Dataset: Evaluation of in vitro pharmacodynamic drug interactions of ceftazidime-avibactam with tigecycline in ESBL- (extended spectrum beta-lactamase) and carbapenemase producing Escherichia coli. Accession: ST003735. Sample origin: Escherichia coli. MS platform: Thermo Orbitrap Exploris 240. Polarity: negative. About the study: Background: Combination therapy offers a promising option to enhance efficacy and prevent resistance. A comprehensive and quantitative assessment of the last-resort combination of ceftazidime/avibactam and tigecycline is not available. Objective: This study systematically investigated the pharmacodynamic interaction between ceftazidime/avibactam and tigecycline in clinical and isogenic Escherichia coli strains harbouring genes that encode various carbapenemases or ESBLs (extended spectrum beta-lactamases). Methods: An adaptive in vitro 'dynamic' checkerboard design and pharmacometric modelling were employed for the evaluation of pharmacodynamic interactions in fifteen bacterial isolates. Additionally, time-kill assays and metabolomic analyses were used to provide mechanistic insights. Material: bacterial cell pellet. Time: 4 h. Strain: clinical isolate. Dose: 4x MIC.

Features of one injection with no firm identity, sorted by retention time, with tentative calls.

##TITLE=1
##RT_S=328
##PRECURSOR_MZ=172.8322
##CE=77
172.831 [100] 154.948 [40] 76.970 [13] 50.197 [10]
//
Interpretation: Reads as inorganic or metal-containing ion. This scan alone may not settle the call.

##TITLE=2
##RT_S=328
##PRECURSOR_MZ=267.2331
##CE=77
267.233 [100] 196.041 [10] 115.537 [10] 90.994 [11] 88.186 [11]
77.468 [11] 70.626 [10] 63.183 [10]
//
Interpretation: Tentative composition C17H31O2-. This scan alone may not settle the call.

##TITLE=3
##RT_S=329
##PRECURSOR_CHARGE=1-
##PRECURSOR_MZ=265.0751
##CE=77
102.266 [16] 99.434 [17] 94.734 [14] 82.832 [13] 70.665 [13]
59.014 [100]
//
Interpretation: Ion C10H17O6S-, likely [M-H]- of C10H18O6S; structure open. This scan alone may not settle the call.

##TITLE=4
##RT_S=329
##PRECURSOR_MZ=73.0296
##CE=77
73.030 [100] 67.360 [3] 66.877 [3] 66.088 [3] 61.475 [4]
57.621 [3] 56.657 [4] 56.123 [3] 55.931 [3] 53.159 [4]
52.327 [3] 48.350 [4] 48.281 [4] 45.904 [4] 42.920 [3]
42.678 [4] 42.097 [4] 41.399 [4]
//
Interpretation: Composition C3H5O2-; not identified further.

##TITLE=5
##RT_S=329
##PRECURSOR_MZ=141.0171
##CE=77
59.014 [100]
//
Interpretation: Composition C4H6NaO4-; not identified further. This ion alone may not settle the call.

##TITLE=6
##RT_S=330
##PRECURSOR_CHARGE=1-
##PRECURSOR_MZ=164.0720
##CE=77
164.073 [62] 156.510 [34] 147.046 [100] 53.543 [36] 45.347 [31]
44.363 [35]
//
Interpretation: Mass differences fit NH3 to 147.046. Composition C9H10NO2-; not identified further. This scan alone may not settle the call.

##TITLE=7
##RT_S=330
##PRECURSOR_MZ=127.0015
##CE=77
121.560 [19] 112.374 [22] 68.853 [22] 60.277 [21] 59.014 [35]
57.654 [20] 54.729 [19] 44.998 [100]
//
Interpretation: Reads as salt cluster ion (C3H4O4Na-).

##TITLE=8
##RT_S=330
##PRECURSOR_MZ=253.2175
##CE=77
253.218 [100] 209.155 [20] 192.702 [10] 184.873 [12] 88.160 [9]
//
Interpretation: Composition C16H29O2-; not identified further. This scan alone may not settle the call.

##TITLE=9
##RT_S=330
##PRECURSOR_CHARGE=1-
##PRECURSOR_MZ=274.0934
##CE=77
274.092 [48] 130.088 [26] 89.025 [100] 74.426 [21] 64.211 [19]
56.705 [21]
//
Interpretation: Fragments: 130.088 C6H12NO2-, 89.025 C3H5O3-. Ion C11H16NO7-, likely [M-H]- of C11H17NO7; structure open.
Structure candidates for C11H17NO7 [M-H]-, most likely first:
CC(O)=NC1C2OCC(O2)C(O)C1OC(C)C(=O)O: 0.22
none of these: 0.78

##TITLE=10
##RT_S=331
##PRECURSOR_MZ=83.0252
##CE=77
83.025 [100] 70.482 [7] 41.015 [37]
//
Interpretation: Mass differences fit C2H2O to 41.015. Ion C3H3N2O-, likely [M-H]- of C3H4N2O; structure open. This scan alone may not settle the call.
Structure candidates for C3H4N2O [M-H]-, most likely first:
N-cyanoacetamide, CC(=O)NC#N: 0.38
none of these: 0.62

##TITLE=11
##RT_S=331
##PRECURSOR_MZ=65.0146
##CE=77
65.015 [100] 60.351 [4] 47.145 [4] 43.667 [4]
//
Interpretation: Tentative composition C3HN2-. This scan alone may not settle the call.

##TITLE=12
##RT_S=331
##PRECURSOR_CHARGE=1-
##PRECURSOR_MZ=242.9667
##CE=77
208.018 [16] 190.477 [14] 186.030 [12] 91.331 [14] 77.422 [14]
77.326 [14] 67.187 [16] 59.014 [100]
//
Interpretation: Tentative composition C9H8BrO3-. This scan alone may not settle the call.
Structure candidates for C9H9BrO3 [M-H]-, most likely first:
(3-bromo-4-hydroxyphenyl)methyl acetate, CC(=O)OCc1ccc(O)c(Br)c1: 0.14
none of these: 0.86

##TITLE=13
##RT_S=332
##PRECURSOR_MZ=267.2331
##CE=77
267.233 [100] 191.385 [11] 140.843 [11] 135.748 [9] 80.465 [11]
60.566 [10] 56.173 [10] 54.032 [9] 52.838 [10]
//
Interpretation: Tentative composition C17H31O2-. This scan alone may not settle the call.

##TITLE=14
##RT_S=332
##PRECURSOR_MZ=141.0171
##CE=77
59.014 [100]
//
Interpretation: Tentative composition C4H6NaO4-. This ion alone may not settle the call.

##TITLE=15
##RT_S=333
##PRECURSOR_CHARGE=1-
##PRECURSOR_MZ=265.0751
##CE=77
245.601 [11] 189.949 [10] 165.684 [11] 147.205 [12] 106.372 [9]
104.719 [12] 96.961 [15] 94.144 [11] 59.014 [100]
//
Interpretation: Main product ions: 96.961 HO4S-, 59.014 C2H3O2-. Tentative composition C10H17O6S-.

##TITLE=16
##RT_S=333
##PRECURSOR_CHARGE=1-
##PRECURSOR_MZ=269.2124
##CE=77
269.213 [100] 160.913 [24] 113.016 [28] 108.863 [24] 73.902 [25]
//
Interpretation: Tentative composition C16H29O3-. This scan alone may not settle the call.

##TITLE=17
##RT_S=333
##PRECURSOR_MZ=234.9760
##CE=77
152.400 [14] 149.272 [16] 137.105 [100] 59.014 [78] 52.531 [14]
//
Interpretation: Reads as inorganic or metal-containing ion. This scan alone may not settle the call. The spectrum may be mixed.

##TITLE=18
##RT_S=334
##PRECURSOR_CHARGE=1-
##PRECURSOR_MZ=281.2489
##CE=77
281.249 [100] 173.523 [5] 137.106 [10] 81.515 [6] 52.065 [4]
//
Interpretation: Composition C18H33O2-; not identified further. This scan alone may not settle the call.

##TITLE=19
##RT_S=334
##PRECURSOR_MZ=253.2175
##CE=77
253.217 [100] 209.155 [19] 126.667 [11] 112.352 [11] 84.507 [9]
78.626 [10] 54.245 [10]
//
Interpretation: Composition C16H29O2-; not identified further. This scan alone may not settle the call.

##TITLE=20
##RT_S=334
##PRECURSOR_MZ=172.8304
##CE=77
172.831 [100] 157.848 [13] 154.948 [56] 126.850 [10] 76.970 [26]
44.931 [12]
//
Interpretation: Reads as inorganic or metal-containing ion.

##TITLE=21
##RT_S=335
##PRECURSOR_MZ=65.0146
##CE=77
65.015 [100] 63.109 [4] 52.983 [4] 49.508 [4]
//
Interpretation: Composition C3HN2-; not identified further. This scan alone may not settle the call.

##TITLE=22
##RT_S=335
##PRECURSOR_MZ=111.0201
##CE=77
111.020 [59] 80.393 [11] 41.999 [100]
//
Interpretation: Composition C4H3N2O2-; not identified further. This scan alone may not settle the call.

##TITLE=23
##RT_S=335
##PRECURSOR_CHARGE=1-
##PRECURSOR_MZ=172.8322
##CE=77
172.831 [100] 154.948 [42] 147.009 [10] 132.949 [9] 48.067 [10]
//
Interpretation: Reads as inorganic or metal-containing ion.

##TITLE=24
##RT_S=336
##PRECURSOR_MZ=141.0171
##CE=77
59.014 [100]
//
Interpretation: Tentative composition C4H6NaO4-. This ion alone may not settle the call.

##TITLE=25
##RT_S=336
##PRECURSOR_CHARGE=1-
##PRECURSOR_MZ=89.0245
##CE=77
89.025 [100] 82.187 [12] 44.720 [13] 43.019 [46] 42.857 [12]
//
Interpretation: Mass differences fit CH2O2 to 43.019. Composition C3H5O3-; not identified further. This scan alone may not settle the call.
